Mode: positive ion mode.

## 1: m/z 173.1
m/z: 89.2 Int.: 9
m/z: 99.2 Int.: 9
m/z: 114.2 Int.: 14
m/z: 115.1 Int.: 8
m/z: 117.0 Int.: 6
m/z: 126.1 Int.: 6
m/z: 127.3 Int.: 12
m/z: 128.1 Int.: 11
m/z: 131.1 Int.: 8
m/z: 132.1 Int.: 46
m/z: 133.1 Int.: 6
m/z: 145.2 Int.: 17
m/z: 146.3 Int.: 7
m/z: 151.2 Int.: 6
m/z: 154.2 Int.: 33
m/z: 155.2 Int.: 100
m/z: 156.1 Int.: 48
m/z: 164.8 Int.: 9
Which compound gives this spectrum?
Ion formula probably C8H17N2O2+. This spectrum alone may not be enough to confirm it. RT = 11.6 min Collision energy 35.

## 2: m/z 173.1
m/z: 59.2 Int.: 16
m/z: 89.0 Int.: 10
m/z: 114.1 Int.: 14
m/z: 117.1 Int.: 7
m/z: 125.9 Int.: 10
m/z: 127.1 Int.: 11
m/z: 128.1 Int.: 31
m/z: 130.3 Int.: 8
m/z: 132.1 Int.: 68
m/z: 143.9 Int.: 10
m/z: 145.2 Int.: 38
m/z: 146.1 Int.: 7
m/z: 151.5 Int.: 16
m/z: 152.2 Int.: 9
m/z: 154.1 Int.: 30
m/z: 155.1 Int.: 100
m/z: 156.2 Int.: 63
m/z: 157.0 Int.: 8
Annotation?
Ion formula probably C8H17N2O2+. This spectrum alone may not be enough to confirm it. RT = 11.6 min Collision energy 35.

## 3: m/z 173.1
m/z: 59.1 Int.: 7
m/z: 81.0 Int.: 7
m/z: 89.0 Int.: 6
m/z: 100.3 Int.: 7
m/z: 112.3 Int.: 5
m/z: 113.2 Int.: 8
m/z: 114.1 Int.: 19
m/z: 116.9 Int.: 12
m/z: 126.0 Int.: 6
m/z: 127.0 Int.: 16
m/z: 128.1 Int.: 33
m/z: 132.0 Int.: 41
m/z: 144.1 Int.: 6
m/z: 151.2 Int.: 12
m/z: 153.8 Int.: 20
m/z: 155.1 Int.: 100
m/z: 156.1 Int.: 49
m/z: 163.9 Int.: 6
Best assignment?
Ion formula probably C8H17N2O2+. This spectrum alone may not be enough to confirm it. RT = 11.7 min Collision energy 35.

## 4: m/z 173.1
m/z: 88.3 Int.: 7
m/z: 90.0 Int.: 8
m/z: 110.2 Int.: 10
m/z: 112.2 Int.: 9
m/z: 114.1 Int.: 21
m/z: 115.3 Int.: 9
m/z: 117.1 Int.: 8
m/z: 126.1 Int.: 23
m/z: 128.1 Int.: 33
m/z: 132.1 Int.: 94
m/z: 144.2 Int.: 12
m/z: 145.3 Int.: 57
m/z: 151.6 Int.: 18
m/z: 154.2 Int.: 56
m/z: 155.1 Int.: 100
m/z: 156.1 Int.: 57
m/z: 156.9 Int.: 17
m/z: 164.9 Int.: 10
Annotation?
Ion formula probably C8H17N2O2+. This spectrum alone may not be enough to confirm it. The spectrum may be mixed. RT = 11.7 min Collision energy 35.

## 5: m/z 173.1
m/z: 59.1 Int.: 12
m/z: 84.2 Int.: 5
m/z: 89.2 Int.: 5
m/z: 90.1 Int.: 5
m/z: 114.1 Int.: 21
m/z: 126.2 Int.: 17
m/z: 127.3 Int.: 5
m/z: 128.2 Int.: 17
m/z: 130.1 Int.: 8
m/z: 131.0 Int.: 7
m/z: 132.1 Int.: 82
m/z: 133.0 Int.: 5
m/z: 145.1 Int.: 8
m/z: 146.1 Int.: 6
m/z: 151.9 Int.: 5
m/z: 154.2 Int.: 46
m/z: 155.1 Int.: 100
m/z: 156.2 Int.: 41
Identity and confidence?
Ion formula probably C8H17N2O2+. This spectrum alone may not be enough to confirm it. The spectrum may be mixed. RT = 12.0 min Collision energy 35.

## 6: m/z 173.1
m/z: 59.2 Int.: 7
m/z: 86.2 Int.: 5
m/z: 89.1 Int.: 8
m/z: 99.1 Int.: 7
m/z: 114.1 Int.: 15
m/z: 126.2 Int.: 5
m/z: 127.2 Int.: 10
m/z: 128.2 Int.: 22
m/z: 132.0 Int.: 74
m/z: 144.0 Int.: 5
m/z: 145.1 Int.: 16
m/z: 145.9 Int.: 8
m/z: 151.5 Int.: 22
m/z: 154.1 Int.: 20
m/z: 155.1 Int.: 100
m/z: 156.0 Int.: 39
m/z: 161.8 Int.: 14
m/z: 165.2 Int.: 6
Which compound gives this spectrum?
Ion formula probably C8H17N2O2+. This spectrum alone may not be enough to confirm it. The spectrum may be mixed. RT = 12.0 min Collision energy 35.

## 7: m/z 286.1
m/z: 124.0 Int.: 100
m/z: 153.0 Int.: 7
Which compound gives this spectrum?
Ion formula probably C12H16NO7+. This spectrum alone may not be enough to confirm it. RT = 12.9 min Collision energy 35.
Ranked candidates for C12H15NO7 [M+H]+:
- 11% Buchananine, O=C(OCC1OC(O)C(O)C(O)C1O)c1cccnc1
- 3% O=CC(O)C(O)C(O)C(O)COC(=O)c1ccncc1
- 86% other

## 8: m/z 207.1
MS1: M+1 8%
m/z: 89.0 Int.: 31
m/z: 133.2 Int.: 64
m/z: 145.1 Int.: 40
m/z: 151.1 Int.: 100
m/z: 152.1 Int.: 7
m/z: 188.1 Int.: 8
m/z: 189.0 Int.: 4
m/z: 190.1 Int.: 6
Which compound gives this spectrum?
Ion formula probably C11H15N2O2+. This spectrum alone may not be enough to confirm it. RT = 14.1 min Collision energy 35.

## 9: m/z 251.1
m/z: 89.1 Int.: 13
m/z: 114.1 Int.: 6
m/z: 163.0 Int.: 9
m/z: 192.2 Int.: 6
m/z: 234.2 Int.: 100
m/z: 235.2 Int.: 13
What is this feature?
Ion formula probably C13H19N2O3+. This spectrum alone may not be enough to confirm it. The spectrum may be mixed. RT = 14.6 min Collision energy 35.

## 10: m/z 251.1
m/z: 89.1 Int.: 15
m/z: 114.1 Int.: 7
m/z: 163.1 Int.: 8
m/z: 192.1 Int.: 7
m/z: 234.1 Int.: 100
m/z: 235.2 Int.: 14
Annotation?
Ion formula probably C13H19N2O3+. This spectrum alone may not be enough to confirm it. The spectrum may be mixed. RT = 14.7 min Collision energy 35.

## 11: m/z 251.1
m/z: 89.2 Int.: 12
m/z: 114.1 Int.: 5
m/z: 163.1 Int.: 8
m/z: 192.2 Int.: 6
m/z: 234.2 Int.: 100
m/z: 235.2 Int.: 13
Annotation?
Ion formula probably C13H19N2O3+. This spectrum alone may not be enough to confirm it. The spectrum may be mixed. RT = 14.8 min Collision energy 35.

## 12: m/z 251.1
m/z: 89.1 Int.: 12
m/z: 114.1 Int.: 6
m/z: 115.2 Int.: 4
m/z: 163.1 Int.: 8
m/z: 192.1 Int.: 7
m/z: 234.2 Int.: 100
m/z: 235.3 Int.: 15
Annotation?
Ion formula probably C13H19N2O3+. This spectrum alone may not be enough to confirm it. The spectrum may be mixed. RT = 14.9 min Collision energy 35.

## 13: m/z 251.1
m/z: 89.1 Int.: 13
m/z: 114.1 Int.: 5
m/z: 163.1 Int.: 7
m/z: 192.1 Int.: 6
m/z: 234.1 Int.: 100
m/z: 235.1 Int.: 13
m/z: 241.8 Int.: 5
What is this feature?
Ion formula probably C13H19N2O3+. This spectrum alone may not be enough to confirm it. RT = 14.9 min Collision energy 35.

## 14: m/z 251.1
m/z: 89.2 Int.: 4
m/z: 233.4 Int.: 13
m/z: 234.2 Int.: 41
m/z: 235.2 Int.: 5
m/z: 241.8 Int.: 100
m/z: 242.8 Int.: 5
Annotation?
Ion formula probably C13H19N2O3+. This spectrum alone may not be enough to confirm it. RT = 15.0 min Collision energy 35.

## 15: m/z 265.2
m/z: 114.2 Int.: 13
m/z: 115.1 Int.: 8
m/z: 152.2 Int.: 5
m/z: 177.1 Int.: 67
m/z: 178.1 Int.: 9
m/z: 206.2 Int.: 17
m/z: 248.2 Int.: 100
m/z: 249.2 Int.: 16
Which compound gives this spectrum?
[M+H]+ of C14H20N2O3; a weak lead is Feruloylputrescine, COc1cc(C=CC(=O)NCCCCN)ccc1O or something close to it. This spectrum alone may not be enough to confirm it. RT = 16.5 min Collision energy 35.
Ranked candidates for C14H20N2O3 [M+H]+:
- 45% Feruloylputrescine, COc1cc(C=CC(=O)NCCCCN)ccc1O
- 55% other

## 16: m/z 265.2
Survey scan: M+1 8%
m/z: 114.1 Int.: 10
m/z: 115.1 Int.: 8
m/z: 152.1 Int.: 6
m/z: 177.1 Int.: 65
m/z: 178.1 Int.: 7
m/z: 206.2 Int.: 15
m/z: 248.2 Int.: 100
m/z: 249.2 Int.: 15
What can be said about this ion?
Ion formula probably C14H21N2O3+. This spectrum alone may not be enough to confirm it. RT = 16.5 min Collision energy 35.

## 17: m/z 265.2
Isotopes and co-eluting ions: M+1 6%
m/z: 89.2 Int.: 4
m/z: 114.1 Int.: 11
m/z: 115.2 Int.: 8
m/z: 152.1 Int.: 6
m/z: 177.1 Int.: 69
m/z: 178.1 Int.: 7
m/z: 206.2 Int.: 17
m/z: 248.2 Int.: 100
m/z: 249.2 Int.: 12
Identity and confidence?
Ion formula probably C14H21N2O3+. This spectrum alone may not be enough to confirm it. RT = 16.6 min Collision energy 35.

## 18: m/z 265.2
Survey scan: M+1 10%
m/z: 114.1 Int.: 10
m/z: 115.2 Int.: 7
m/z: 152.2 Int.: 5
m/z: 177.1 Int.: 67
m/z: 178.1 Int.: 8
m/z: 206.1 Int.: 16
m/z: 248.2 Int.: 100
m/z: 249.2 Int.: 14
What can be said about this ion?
Ion formula probably C14H21N2O3+. This spectrum alone may not be enough to confirm it. RT = 16.7 min Collision energy 35.

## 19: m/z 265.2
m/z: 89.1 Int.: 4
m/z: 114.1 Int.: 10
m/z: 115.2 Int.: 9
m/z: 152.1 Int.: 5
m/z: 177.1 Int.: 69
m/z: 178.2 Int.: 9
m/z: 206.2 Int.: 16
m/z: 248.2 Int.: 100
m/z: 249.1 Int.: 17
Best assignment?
Ion formula probably C14H21N2O3+. This spectrum alone may not be enough to confirm it. RT = 16.7 min Collision energy 35.

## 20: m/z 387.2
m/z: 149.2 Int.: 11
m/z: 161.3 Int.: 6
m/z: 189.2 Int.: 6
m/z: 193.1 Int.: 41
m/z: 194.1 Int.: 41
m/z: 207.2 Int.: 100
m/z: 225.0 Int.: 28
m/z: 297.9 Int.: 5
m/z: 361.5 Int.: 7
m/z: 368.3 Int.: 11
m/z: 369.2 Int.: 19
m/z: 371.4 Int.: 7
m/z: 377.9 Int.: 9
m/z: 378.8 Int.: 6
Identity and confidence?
Ion formula probably C19H31O8+. This spectrum alone may not be enough to confirm it. RT = 18.6 min Collision energy 35.

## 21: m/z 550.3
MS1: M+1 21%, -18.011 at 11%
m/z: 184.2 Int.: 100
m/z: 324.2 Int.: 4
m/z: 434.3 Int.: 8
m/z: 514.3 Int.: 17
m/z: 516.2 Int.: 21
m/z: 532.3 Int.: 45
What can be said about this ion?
Ion formula probably C31H45NNaO6+. This spectrum alone may not be enough to confirm it. RT = 29.9 min Collision energy 35.

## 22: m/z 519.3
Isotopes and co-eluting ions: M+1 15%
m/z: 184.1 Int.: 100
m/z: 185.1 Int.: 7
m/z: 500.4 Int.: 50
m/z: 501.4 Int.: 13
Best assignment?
Ion formula probably C30H47O7+. This spectrum alone may not be enough to confirm it. RT = 37.1 min Collision energy 35.

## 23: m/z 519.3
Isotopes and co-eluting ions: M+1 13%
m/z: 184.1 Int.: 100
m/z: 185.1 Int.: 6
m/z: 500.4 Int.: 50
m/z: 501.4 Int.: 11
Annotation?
Ion formula probably C30H47O7+. This spectrum alone may not be enough to confirm it. RT = 37.1 min Collision energy 35.

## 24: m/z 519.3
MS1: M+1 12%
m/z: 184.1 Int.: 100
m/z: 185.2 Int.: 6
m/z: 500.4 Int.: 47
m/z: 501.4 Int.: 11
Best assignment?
Ion formula probably C30H47O7+. This spectrum alone may not be enough to confirm it. RT = 37.1 min Collision energy 35.

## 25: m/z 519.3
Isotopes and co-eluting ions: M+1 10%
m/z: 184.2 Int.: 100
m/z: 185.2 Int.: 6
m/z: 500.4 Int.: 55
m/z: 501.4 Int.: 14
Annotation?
Ion formula probably C30H47O7+. This spectrum alone may not be enough to confirm it. RT = 37.2 min Collision energy 35.

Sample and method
Species named by the depositors: Solanum melongena
Acquired on: LTQ-FT (Thermo Fisher Scientific)
Run details: organism: Solanum melongena; cultivar: Senryounigou; tissue: fruit
Study: Comparison of metabolites among eggplant fruit tissues
